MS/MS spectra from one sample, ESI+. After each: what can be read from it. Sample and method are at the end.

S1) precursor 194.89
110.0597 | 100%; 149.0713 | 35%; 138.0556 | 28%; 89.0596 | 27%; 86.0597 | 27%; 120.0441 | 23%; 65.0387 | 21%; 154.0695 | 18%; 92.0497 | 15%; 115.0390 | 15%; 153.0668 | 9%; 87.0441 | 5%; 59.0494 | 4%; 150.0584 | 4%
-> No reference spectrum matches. No confident formula. RT = 6.9 min

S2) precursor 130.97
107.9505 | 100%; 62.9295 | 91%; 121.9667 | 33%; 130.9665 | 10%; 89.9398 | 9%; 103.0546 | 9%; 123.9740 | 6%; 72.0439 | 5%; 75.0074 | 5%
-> Reads as inorganic or metal-containing ion. Estimated probability 0.80. RT = 6.9 min

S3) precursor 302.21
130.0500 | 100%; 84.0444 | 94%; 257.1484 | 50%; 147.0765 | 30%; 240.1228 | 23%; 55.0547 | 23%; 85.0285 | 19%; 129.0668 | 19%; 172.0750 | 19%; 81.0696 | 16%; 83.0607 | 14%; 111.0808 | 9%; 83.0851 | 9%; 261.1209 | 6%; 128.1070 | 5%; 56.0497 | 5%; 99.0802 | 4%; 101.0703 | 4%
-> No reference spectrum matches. No confident formula. Fragments with one fitting formula: 128.1070 C7H14NO+, 111.0808 C7H11O+, 85.0285 C4H5O2+, 84.0444 C4H6NO+, 83.0851 C6H11+, 83.0607 C4H7N2+, 81.0696 C6H9+, 56.0497 C3H6N+, 55.0547 C4H7+. RT = 6.9 min

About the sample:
Organism: Homo sapiens
Mass spectrometer: Q Exactive
Study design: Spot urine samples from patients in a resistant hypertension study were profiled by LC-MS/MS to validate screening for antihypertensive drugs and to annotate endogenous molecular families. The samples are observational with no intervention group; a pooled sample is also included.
Smoking: NonSmoker
Extract: chloroform/methanol/water (1:3:1)
Material: urine
Clinical group: resistant hypertension patients
Method: pHILIC, Q Exactive, positive mode MS/MS
Study: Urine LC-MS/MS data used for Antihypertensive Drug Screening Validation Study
